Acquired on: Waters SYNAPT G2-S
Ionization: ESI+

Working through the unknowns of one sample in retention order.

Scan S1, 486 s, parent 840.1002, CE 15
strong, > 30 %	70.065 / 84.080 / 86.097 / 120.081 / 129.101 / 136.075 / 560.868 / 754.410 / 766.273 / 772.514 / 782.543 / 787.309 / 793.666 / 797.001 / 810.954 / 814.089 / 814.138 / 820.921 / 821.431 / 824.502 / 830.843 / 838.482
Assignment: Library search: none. No formula scored well. The spectrum may be mixed.

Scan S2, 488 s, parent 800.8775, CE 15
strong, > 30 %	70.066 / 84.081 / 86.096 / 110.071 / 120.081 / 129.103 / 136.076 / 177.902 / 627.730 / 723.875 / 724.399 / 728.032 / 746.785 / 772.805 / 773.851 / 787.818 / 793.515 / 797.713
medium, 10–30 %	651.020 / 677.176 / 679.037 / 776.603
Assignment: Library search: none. No formula scored well. The spectrum may be mixed.

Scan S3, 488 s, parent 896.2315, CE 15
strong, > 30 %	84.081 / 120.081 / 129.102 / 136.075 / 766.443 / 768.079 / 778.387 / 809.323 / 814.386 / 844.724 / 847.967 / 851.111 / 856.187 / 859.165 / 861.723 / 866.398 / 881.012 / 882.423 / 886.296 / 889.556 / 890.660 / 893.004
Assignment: Best ion formula, uncertain: C29H51N7O17P3S+. What was isolated is the M+2 isotope of that ion. The spectrum may be mixed.

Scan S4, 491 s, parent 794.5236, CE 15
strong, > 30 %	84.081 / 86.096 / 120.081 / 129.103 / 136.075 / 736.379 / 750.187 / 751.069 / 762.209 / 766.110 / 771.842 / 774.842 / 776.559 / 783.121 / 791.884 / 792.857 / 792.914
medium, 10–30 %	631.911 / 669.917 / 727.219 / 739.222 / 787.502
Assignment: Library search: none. No formula scored well. The spectrum may be mixed.

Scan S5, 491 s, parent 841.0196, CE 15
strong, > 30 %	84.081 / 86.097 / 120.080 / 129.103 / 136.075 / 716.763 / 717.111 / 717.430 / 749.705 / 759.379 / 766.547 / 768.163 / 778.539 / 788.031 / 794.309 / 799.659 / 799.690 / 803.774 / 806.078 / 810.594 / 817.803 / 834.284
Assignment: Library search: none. No formula scored well. The spectrum may be mixed.

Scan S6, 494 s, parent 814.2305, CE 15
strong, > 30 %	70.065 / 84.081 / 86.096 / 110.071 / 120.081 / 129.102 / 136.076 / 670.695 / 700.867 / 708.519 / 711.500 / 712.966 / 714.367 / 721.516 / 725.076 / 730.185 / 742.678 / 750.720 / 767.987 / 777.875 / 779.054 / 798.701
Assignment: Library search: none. No formula scored well. The spectrum may be mixed.

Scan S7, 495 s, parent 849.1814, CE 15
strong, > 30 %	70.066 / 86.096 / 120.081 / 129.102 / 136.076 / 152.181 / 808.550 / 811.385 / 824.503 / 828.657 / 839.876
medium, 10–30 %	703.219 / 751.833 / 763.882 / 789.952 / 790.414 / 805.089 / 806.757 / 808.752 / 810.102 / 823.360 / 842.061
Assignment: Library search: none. No formula scored well. The spectrum may be mixed.

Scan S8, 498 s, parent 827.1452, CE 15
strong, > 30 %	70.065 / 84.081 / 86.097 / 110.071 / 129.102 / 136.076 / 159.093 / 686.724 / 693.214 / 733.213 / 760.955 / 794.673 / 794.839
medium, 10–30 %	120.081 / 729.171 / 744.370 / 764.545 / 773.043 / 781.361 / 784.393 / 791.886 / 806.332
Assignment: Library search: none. No formula scored well. The spectrum may be mixed.

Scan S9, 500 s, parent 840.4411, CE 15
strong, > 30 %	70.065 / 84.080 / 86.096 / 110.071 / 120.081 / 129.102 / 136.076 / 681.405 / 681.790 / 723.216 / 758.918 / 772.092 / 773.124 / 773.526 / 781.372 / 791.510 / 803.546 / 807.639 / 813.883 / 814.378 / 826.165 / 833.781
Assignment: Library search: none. No formula scored well. Neutral losses: C3H9N to 781.372. The spectrum may be mixed.

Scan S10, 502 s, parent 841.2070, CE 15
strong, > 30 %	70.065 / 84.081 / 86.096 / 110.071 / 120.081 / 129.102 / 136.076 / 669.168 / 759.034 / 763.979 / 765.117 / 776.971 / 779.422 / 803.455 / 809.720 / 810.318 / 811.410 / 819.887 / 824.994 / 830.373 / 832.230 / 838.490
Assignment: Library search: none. No formula scored well. The spectrum may be mixed.

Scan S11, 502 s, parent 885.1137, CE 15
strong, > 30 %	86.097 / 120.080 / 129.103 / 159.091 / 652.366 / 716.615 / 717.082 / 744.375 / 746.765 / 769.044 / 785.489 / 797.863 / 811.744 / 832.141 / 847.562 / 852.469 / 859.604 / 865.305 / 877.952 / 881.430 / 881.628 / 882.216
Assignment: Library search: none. No formula scored well. The spectrum may be mixed.

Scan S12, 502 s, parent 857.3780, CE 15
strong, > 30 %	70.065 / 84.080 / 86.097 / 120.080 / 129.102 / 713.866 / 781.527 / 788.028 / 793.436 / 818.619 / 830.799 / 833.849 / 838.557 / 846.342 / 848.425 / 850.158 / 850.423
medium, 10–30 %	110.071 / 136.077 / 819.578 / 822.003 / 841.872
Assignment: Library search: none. No formula scored well. The spectrum may be mixed.

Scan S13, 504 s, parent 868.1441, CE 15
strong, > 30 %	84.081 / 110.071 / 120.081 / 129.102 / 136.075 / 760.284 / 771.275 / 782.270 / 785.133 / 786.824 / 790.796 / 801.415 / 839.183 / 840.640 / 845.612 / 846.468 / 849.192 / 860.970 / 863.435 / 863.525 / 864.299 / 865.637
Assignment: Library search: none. No formula scored well. The spectrum may be mixed.

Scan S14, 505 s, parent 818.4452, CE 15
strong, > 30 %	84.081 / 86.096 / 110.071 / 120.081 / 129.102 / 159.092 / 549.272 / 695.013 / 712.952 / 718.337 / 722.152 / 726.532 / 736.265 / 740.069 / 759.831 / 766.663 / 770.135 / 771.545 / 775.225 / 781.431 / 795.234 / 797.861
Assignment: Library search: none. No formula scored well. The spectrum may be mixed.

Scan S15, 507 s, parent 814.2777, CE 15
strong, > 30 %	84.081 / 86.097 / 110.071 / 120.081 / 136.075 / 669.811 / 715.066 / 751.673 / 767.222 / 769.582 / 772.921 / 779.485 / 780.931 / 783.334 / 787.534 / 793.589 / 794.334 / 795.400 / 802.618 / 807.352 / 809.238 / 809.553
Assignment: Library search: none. No formula scored well. The spectrum may be mixed.
